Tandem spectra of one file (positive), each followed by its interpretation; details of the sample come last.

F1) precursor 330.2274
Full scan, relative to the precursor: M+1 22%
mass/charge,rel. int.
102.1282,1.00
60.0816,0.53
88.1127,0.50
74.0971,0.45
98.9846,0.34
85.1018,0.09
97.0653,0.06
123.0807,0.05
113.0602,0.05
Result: Tentative composition C17H32NO5+. This ion alone may not settle the call. Estimated probability 0.83. Retention 11.0 min. Collision energy 30.
Peak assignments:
  123.0807 = C8H11O+
  113.0602 = C6H9O2+
  102.1282 = C6H16N+
  97.0653 = C6H9O+
  88.1127 = C5H14N+
  85.1018 = C6H13+
  74.0971 = C4H12N+
  60.0816 = C3H10N+

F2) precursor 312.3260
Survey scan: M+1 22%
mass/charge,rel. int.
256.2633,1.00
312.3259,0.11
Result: The ion is C20H42NO+. This scan alone may not settle the call. Estimated probability 0.97. Retention 11.5 min. Collision energy 30.
Peak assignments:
  312.3259 = precursor
  256.2633 = C16H34NO+ loss of C4H8

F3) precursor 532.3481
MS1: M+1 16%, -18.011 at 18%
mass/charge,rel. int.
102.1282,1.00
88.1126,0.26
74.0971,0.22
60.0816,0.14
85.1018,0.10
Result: Ranked ion formulas (unconfirmed): C27H50NO9+ (score 0.84, explains 80%). Small ions: 102.1282 C6H16N+, 88.1126 C5H14N+, 85.1018 C6H13+, 74.0971 C4H12N+. Retention 11.7 min. Collision energy 30.

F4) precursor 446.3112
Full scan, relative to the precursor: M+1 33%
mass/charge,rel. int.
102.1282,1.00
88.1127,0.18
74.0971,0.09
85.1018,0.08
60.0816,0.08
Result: Ranked ion formulas (unconfirmed): C23H44NO7+ (score 0.85, explains 88%). Assuming C23H44NO7+: assigned ions: 102.1282 C6H16N+, 88.1127 C5H14N+, 85.1018 C6H13+, 74.0971 C4H12N+, 60.0816 C3H10N+. Retention 10.9 min. Collision energy 30.

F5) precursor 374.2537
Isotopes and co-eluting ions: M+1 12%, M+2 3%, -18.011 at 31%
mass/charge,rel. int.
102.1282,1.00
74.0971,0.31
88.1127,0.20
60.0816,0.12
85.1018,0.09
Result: Tentative composition C19H36NO6+. Estimated probability 0.62. Retention 10.2 min. Collision energy 30.
Peak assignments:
  102.1282 = C6H16N+
  88.1127 = C5H14N+
  85.1018 = C6H13+
  74.0971 = C4H12N+
  60.0816 = C3H10N+

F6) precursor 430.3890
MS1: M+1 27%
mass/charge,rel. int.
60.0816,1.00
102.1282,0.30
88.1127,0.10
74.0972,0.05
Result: Tentative composition C25H52NO4+. Estimated probability 0.73. Retention 11.3 min. Collision energy 30.
Peak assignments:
  102.1282 = C6H16N+
  88.1127 = C5H14N+
  74.0972 = C4H12N+
  60.0816 = C3H10N+

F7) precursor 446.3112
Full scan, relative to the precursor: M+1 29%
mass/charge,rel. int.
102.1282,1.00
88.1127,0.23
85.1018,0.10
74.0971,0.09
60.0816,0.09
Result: Ranked ion formulas (unconfirmed): C23H44NO7+ (score 0.87, explains 89%). Assuming C23H44NO7+: assigned ions: 102.1282 C6H16N+, 88.1127 C5H14N+, 85.1018 C6H13+, 74.0971 C4H12N+, 60.0816 C3H10N+. Retention 11.5 min. Collision energy 30.

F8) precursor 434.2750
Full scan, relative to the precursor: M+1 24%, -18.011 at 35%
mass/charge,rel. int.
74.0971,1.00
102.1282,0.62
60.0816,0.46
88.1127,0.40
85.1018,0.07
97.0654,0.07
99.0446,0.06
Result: Small ions: 102.1282 C6H16N+, 99.0446 C5H7O2+, 97.0654 C6H9O+, 88.1127 C5H14N+, 85.1018 C6H13+, 74.0971 C4H12N+. Retention 10.3 min. Collision energy 30.

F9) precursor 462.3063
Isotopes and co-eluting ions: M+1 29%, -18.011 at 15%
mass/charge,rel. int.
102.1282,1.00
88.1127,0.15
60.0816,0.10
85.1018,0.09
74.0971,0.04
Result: Ranked ion formulas (unconfirmed): C23H44NO8+ (score 0.84, explains 84%). Small ions: 102.1282 C6H16N+, 88.1127 C5H14N+, 85.1018 C6H13+. Retention 11.3 min. Collision energy 30.

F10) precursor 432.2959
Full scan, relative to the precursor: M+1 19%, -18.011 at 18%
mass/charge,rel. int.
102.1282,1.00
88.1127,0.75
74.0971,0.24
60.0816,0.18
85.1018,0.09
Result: Tentative composition C22H42NO7+. Estimated probability 0.50. Retention 11.6 min. Collision energy 30.
Peak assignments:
  85.1018 = C6H13+

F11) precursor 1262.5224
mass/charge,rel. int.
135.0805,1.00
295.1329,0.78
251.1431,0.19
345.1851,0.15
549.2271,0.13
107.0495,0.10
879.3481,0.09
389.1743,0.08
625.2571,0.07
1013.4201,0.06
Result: Small ions: 135.0805 C9H11O+, 107.0495 C7H7O+. Retention 11.7 min. Collision energy 30.

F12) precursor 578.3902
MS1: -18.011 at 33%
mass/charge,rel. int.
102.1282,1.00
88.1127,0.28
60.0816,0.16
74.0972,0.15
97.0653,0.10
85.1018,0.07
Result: Ranked ion formulas (unconfirmed): C29H56NO10+ (score 0.52, explains 65%). Assuming C29H56NO10+: peaks explained: 97.0653 C6H9O+, 85.1018 C6H13+. Retention 10.0 min. Collision energy 30.

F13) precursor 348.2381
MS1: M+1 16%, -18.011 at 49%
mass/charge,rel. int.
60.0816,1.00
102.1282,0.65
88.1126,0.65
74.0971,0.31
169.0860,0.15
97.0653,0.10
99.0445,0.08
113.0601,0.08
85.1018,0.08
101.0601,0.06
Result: Tentative composition C17H34NO6+. Estimated probability 0.85. Retention 10.1 min. Collision energy 30.
Peak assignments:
  169.0860 = C9H13O3+
  113.0601 = C6H9O2+
  101.0601 = C5H9O2+
  99.0445 = C5H7O2+
  97.0653 = C6H9O+
  85.1018 = C6H13+

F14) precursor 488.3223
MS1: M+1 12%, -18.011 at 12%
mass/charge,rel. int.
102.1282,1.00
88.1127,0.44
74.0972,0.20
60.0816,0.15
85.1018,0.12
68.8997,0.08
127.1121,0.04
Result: Ranked ion formulas (unconfirmed): C25H46NO8+ (score 0.76, explains 78%). Assuming C25H46NO8+: fragment formulas: 127.1121 C8H15O+, 85.1018 C6H13+. Retention 10.8 min. Collision energy 30.

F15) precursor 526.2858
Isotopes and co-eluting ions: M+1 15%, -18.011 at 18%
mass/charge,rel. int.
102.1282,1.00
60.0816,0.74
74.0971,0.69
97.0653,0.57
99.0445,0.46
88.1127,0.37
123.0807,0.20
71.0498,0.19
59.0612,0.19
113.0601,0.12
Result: Small ions: 123.0807 C8H11O+, 113.0601 C6H9O2+, 102.1282 C6H16N+, 99.0445 C5H7O2+, 97.0653 C6H9O+, 88.1127 C5H14N+, 74.0971 C4H12N+, 71.0498 C4H7O+. Retention 10.6 min. Collision energy 30.

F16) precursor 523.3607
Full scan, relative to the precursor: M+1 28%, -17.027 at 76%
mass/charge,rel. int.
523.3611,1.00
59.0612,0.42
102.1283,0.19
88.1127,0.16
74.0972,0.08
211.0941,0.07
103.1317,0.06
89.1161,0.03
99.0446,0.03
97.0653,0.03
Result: The ion is C28H52NaO7+. This ion alone may not settle the call. Retention 10.7 min. Collision energy 30.

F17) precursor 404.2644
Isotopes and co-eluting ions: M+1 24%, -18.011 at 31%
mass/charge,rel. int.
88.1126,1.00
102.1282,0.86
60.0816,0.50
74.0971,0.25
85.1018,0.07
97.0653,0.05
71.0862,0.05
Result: Small ions: 102.1282 C6H16N+, 88.1126 C5H14N+, 85.1018 C6H13+, 74.0971 C4H12N+. Retention 10.9 min. Collision energy 30.

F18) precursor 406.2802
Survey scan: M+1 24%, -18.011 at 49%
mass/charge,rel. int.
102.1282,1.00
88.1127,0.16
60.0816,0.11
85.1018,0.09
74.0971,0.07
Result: Tentative composition C20H40NO7+. This ion alone may not settle the call. Estimated probability 0.52. Retention 10.8 min. Collision energy 30.
Peak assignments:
  102.1282 = C6H16N+
  88.1127 = C5H14N+
  85.1018 = C6H13+
  74.0971 = C4H12N+
  60.0816 = C3H10N+

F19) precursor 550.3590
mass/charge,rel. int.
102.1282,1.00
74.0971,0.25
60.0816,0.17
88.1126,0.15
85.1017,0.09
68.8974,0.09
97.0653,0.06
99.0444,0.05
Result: Ranked ion formulas (unconfirmed): C27H52NO10+ (score 0.74, explains 78%). Assuming C27H52NO10+: main product ions: 99.0444 C5H7O2+, 97.0653 C6H9O+, 85.1017 C6H13+. The spectrum may be mixed. Retention 11.6 min. Collision energy 30.

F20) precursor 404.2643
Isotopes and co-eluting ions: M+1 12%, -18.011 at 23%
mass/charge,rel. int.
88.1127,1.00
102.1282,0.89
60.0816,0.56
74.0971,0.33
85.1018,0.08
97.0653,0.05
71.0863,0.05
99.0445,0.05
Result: Small ions: 102.1282 C6H16N+, 97.0653 C6H9O+, 88.1127 C5H14N+, 85.1018 C6H13+, 74.0971 C4H12N+. Retention 10.2 min. Collision energy 30.

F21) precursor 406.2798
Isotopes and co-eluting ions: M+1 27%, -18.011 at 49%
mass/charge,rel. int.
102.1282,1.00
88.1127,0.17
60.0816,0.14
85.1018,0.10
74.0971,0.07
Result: Tentative composition C20H40NO7+. This ion alone may not settle the call. Estimated probability 0.58. Retention 11.9 min. Collision energy 30.
Peak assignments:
  102.1282 = C6H16N+
  88.1127 = C5H14N+
  85.1018 = C6H13+
  74.0971 = C4H12N+
  60.0816 = C3H10N+

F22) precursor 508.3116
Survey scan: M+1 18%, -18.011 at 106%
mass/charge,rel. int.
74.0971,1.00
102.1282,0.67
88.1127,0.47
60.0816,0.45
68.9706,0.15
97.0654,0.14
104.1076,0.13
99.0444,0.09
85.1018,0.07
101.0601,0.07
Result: Ranked ion formulas (unconfirmed): C24H46NO10+ (score 0.73, explains 76%). Assuming C24H46NO10+: peaks explained: 101.0601 C5H9O2+, 99.0444 C5H7O2+, 97.0654 C6H9O+, 85.1018 C6H13+. Retention 9.9 min. Collision energy 30.

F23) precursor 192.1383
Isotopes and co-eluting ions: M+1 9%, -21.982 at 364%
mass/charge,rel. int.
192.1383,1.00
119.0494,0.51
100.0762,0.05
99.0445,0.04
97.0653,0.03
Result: [M+H]+ of C12H17NO, probably DEET, CCN(CC)C(=O)c1cccc(C)c1. Class: Benzene and substituted derivatives. Estimated probability 0.76. Retention 10.4 min. Collision energy 30.
Peak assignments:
  192.1383 = precursor
  119.0494 = C8H7O+ (*C(=O)c1cccc(C)c1)
  100.0762 = C5H10NO+ (*C(=O)N(CC)CC)
  97.0653 = C6H9O+ loss of C6H9N
Possible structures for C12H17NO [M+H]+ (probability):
  0.76 DEET, CCN(CC)C(=O)c1cccc(C)c1
  0.04 N,N-diethyl-4-methylbenzamide, CCN(CC)C(=O)c1ccc(C)cc1
  0.20 other

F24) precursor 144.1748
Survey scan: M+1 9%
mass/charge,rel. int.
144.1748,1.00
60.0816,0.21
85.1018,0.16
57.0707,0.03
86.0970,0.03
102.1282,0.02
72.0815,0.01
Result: Tentative composition C9H22N+. The call may need more than this one scan. Estimated probability 0.84. Retention 10.7 min. Collision energy 30.
Peak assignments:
  144.1748 = precursor
  102.1282 = C6H16N+ loss of C3H6
  86.0970 = C5H12N+ loss of C4H10
  85.1018 = C6H13+ loss of C3H9N
  72.0815 = C4H10N+ loss of C5H12
  60.0816 = C3H10N+ loss of C6H12
  57.0707 = C4H9+ loss of C5H13N

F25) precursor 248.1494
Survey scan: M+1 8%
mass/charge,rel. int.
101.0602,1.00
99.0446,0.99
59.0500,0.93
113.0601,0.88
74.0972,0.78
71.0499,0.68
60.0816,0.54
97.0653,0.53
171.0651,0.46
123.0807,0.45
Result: Tentative composition C11H22NO5+. Estimated probability 0.87. Retention 10.8 min. Collision energy 30.
Peak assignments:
  171.0651 = C8H11O4+ loss of C3H11NO
  123.0807 = C8H11O+
  113.0601 = C6H9O2+
  101.0602 = C5H9O2+
  99.0446 = C5H7O2+
  97.0653 = C6H9O+
  71.0499 = C4H7O+
  59.0500 = C3H7O+

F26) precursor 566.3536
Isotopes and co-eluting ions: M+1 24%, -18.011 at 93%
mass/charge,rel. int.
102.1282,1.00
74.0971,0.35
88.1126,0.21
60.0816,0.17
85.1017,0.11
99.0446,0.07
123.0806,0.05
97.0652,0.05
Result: Ranked ion formulas (unconfirmed): C27H52NO11+ (score 0.80, explains 74%). Assuming C27H52NO11+: fragment formulas: 123.0806 C8H11O+, 99.0446 C5H7O2+, 97.0652 C6H9O+, 85.1017 C6H13+. Retention 11.7 min. Collision energy 30.

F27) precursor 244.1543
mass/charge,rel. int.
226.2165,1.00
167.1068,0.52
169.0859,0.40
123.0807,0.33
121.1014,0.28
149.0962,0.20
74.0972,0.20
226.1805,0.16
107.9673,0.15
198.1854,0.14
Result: The ion is C12H22NO4+. Estimated probability 1.00. The spectrum may be mixed. Retention 10.8 min. Collision energy 30.
Peak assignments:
  169.0859 = C9H13O3+ loss of C3H9NO
  167.1068 = C10H15O2+ loss of C2H7NO2
  149.0962 = C10H13O+ loss of C2H9NO3
  123.0807 = C8H11O+
  121.1014 = C9H13+

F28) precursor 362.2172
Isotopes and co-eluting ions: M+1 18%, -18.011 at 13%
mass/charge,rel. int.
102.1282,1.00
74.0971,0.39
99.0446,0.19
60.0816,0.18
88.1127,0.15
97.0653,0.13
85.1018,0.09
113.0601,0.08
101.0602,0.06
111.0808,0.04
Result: Tentative composition C17H32NO7+. Estimated probability 0.88. Retention 9.9 min. Collision energy 30.
Peak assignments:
  113.0601 = C6H9O2+
  111.0808 = C7H11O+
  101.0602 = C5H9O2+
  99.0446 = C5H7O2+
  97.0653 = C6H9O+
  85.1018 = C6H13+

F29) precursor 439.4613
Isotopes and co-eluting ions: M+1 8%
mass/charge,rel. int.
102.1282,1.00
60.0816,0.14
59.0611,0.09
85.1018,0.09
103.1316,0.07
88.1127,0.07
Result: Ranked ion formulas (unconfirmed): C28H59N2O+ (score 0.47, explains 59%). Small ions: 102.1282 C6H16N+, 88.1127 C5H14N+, 85.1018 C6H13+, 59.0611 C2H7N2+. Retention 11.7 min. Collision energy 30.

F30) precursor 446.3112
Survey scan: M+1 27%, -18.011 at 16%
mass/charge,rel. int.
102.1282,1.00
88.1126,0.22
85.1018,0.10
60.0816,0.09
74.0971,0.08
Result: Ranked ion formulas (unconfirmed): C23H44NO7+ (score 0.90, explains 85%). Assuming C23H44NO7+: peaks explained: 102.1282 C6H16N+, 88.1126 C5H14N+, 85.1018 C6H13+, 74.0971 C4H12N+, 60.0816 C3H10N+. Retention 12.1 min. Collision energy 30.

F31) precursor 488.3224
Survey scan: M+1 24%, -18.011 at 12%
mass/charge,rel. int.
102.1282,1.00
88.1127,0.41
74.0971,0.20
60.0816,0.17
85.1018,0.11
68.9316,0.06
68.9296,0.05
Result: Ranked ion formulas (unconfirmed): C25H46NO8+ (score 0.83, explains 73%). Small ions: 102.1282 C6H16N+, 88.1127 C5H14N+, 85.1018 C6H13+, 74.0971 C4H12N+. Retention 11.7 min. Collision energy 30.

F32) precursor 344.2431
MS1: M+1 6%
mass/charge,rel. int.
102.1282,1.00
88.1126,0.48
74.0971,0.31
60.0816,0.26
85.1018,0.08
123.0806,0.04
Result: Tentative composition C18H34NO5+. Estimated probability 0.81. Retention 11.4 min. Collision energy 30.
Peak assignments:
  123.0806 = C8H11O+
  102.1282 = C6H16N+
  88.1126 = C5H14N+
  85.1018 = C6H13+
  74.0971 = C4H12N+
  60.0816 = C3H10N+

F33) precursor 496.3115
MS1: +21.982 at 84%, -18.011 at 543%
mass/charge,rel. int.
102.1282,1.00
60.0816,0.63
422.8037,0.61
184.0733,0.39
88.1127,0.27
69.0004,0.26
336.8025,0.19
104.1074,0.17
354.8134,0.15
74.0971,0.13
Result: Small ions: 104.1074 C5H14NO+, 102.1282 C6H16N+, 88.1127 C5H14N+, 74.0971 C4H12N+. Retention 10.9 min. Collision energy 30.

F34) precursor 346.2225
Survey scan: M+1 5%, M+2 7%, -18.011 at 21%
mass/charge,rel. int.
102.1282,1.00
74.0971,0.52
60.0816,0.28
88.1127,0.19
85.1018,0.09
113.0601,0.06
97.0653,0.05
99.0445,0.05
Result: Tentative composition C17H32NO6+. Estimated probability 0.89. Retention 10.5 min. Collision energy 30.
Peak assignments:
  113.0601 = C6H9O2+
  99.0445 = C5H7O2+
  97.0653 = C6H9O+
  85.1018 = C6H13+

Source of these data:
Organism or sample type: Homo sapiens
Instrument: Thermo Q Exactive Orbitrap
Preparation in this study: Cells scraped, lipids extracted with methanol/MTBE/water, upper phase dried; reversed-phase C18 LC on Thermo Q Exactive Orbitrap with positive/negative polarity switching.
Strain: MiaPaCa-2
Material: pancreatic cancer cells
Extract: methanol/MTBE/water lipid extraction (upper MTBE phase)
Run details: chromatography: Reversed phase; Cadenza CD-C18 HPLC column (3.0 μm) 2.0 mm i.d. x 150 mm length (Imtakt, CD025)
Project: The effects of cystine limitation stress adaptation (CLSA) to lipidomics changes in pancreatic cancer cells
